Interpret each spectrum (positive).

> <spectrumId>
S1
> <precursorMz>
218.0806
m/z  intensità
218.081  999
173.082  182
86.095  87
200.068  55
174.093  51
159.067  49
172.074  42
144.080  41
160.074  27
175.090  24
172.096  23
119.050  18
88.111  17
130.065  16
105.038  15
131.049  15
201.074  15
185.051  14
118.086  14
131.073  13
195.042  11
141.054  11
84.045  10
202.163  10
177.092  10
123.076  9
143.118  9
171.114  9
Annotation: Tentatively 2-(1-methyl-4-oxoquinolin-2-yl)acetic acid, Cn1c(CC(=O)O)cc(=O)c2ccccc21 (C12H11NO3, [M+H]+). Estimated probability 0.50. Retention time: 1.4 min.
Peaks:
84.045 C4H6NO+
130.065 C9H8N+ loss of C3H4O3
131.049 C9H7O+ loss of C3H5NO2
141.054 C7H9O3+ loss of C5H3N
144.080 C10H10N+ loss of C2H2O3
159.067 C10H9NO+•
160.074 C10H10NO+ loss of C2H2O2
172.074 C11H10NO+ loss of CH2O2
173.082 C11H11NO+•
218.081 C12H12NO3+ (precursor)
Possible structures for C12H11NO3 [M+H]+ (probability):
2-(1-methyl-4-oxoquinolin-2-yl)acetic acid, Cn1c(CC(=O)O)cc(=O)c2ccccc21, p=0.50
2-(1-methyl-2-oxoquinolin-4-yl)acetic acid, Cn1c(=O)cc(CC(=O)O)c2ccccc21, p=0.06
not listed, p=0.44

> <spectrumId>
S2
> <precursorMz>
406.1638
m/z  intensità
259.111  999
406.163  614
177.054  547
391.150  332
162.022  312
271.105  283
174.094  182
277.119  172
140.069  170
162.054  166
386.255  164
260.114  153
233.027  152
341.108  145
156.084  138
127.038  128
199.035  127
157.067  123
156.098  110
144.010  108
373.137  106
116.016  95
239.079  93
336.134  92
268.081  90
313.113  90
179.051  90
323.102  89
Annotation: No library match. Ranked ion formulas (unconfirmed): C16H28N3O7S+ (score 0.15, explains 80%). Losses from the precursor: C5H7NO3 to 277.119. Retention time: 1.6 min.

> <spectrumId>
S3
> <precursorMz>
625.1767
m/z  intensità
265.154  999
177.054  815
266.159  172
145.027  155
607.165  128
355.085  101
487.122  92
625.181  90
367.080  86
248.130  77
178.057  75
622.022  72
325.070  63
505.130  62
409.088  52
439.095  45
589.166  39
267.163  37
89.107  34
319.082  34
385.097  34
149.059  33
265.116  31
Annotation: The ion is C28H33O16+. This scan alone may not settle the call. Estimated probability 0.93. Retention time: 1.5 min.
Peaks:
145.027 C9H5O2+
177.054 C10H9O3+
325.070 C18H13O6+
355.085 C12H19O12+
367.080 C20H15O7+
487.122 C24H23O11+
505.130 C24H25O12+
607.165 C28H31O15+ loss of H2O
625.181 C28H33O16+ (precursor)

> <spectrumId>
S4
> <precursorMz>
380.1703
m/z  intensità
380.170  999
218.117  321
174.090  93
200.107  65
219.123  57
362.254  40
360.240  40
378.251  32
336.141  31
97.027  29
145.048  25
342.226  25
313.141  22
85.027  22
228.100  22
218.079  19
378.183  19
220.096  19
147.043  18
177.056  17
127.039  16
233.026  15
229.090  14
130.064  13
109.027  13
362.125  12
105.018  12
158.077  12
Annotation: Likely formula C19H25NO7 ([M+H]+, ion C19H26NO7+). Estimated probability 0.70. Retention time: 1.5 min.
Peaks:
85.027 C4H5O2+
127.039 C6H7O3+
130.064 C9H8N+
145.048 C6H9O4+
147.043 C9H7O2+
174.090 C11H12NO+
218.079 C12H12NO3+
218.117 C13H16NO2+
220.096 C12H14NO3+
228.100 C14H14NO2+
336.141 C17H22NO6+ loss of C2H4O
380.170 C19H26NO7+ (precursor)

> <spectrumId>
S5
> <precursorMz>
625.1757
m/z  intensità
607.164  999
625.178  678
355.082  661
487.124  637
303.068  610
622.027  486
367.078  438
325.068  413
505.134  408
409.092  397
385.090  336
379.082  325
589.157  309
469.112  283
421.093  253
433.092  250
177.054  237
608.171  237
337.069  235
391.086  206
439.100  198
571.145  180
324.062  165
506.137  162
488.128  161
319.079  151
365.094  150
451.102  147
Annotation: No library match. Ranked ion formulas (unconfirmed): C29H29N4O12+ (score 0.14, explains 90%). Losses from the precursor: H2O to 607.164, 3 H2O to 571.145. Retention time: 1.6 min.

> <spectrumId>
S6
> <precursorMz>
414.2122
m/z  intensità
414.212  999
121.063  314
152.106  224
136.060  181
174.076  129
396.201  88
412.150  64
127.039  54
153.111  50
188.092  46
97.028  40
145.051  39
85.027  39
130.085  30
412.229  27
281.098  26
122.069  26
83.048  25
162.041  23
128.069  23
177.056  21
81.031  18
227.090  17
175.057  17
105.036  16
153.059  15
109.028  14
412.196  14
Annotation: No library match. No formula scored well. Losses from the precursor: H2O to 396.201. Low-mass fragments fit 152.106 C9H14NO+, 127.039 C6H7O3+. Retention time: 1.4 min.

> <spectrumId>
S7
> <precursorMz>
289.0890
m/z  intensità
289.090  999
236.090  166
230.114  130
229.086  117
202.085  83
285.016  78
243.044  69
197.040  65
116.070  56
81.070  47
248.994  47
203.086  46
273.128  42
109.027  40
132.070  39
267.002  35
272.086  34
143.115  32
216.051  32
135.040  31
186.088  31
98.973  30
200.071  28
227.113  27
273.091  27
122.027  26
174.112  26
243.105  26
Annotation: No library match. No formula scored well. Low-mass fragments fit 116.070 C5H10NO2+, 81.070 C6H9+. Retention time: 1.4 min.

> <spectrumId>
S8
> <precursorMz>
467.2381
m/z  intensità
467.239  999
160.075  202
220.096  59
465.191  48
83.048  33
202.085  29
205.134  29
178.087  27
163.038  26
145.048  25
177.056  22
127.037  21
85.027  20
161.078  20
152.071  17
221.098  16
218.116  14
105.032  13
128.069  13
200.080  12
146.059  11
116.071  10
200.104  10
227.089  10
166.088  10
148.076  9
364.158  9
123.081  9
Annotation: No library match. No formula scored well. Low-mass fragments fit 152.071 C8H10NO2+, 116.071 C5H10NO2+, 85.027 C4H5O2+. Retention time: 1.6 min.

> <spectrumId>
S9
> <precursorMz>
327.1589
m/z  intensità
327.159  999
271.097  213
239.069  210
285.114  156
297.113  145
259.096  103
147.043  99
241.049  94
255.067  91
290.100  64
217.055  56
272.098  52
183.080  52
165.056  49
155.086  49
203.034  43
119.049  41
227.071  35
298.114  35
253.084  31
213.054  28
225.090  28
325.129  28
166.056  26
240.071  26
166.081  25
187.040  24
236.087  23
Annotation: The ion is C20H23O4+. This scan alone may not settle the call. Retention time: 1.5 min.

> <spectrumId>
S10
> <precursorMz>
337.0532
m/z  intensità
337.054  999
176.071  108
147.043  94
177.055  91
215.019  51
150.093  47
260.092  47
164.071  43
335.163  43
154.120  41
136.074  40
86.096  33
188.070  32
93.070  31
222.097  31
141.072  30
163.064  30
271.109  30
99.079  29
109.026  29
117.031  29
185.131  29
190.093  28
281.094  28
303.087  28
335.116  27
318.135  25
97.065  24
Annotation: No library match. No formula scored well. Low-mass fragments fit 93.070 C7H9+, 86.096 C5H12N+. Possible markers: 86.096 (leucine or isoleucine immonium). Retention time: 1.5 min.

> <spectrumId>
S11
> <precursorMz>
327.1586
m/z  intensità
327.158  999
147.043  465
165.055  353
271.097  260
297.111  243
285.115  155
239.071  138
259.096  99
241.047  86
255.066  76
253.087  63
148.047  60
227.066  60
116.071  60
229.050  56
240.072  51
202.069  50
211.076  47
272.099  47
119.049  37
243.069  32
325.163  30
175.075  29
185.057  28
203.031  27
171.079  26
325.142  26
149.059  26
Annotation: The ion is C20H23O4+. This scan alone may not settle the call. Retention time: 1.5 min.

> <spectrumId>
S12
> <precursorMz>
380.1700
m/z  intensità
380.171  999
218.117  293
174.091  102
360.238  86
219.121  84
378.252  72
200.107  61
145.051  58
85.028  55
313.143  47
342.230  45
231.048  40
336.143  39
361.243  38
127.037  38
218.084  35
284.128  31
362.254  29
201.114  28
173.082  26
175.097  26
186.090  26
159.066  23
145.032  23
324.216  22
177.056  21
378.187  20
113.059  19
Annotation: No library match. No formula scored well. Losses from the precursor: C6H10O5 to 218.117, C6H12O6 to 200.107. Low-mass fragments fit 85.028 C4H5O2+. Retention time: 1.5 min.

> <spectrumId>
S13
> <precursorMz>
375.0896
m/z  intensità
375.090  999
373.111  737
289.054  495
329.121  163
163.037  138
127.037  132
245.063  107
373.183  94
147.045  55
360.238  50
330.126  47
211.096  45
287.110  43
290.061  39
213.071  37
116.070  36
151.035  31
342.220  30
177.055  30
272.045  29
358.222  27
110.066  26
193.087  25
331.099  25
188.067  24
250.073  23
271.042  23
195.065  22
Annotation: Likely formula C13H20O11 ([M+Na]+, ion C13H20NaO11+). Retention time: 1.3 min.

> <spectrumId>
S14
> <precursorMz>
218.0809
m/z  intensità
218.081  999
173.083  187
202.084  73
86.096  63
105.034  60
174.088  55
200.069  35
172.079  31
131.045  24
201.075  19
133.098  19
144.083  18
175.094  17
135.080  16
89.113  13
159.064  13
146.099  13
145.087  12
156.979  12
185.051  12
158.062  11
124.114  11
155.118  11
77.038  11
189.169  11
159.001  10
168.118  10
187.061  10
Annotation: The ion is C12H12NO3+. This scan alone may not settle the call. Retention time: 1.4 min.

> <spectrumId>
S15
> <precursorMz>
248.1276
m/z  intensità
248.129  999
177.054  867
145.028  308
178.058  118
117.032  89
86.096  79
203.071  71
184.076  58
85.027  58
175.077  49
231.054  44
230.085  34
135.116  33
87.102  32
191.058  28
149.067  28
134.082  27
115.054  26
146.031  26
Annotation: The ion is C14H18NO3+. This scan alone may not settle the call. Estimated probability 0.93. Retention time: 1.5 min.
Peaks:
86.096 C5H12N+
145.028 C9H5O2+
177.054 C10H9O3+ loss of C4H9N
184.076 C12H10NO+ loss of C2H8O2
248.129 C14H18NO3+ (precursor)

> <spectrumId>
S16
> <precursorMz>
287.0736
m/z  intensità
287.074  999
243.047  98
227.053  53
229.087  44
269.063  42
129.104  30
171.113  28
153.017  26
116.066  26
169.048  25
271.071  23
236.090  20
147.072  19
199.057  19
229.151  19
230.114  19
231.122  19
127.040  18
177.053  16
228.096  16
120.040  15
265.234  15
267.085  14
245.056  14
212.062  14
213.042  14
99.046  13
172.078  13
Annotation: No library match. No formula scored well. Losses from the precursor: H2O to 269.063, C2H4O2 to 227.053. Retention time: 1.3 min.

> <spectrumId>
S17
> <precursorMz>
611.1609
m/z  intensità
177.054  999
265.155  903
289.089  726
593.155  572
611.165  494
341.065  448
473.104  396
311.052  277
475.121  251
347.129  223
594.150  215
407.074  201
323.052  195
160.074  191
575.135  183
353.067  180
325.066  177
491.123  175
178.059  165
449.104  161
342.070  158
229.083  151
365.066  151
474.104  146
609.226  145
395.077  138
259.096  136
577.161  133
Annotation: The ion is C27H31O16+. This scan alone may not settle the call. Retention time: 1.4 min.

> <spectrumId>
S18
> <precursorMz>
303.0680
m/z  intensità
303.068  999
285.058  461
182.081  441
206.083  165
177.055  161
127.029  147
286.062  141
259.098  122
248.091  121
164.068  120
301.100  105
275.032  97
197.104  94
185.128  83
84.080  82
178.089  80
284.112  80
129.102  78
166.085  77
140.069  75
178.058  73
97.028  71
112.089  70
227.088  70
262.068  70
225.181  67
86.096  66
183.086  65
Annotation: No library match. No formula scored well. Losses from the precursor: H2O to 285.058. Low-mass fragments fit 97.028 C5H5O2+, 86.096 C5H12N+, 84.080 C5H10N+. Possible markers: 84.080 (lysine or pipecolate immonium). Retention time: 1.6 min.

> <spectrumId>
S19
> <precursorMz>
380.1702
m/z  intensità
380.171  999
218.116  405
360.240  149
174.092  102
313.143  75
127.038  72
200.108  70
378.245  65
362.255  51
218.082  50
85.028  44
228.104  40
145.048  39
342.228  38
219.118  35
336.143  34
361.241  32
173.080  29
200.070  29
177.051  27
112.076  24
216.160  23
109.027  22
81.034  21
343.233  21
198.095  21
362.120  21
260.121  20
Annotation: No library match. No formula scored well. Losses from the precursor: C6H10O5 to 218.116, C6H12O6 to 200.108. Low-mass fragments fit 112.076 C6H10NO+, 85.028 C4H5O2+, 81.034 C5H5O+. Retention time: 1.5 min.

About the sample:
Organism: Citrus sinensis
Instrument: maXis 4G
Study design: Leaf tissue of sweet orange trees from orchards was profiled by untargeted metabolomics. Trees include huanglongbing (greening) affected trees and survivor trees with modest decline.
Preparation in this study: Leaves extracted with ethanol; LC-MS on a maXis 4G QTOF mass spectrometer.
Run details: material: leaf; extract: ethanol; method: maXis 4G LC-MS
Project: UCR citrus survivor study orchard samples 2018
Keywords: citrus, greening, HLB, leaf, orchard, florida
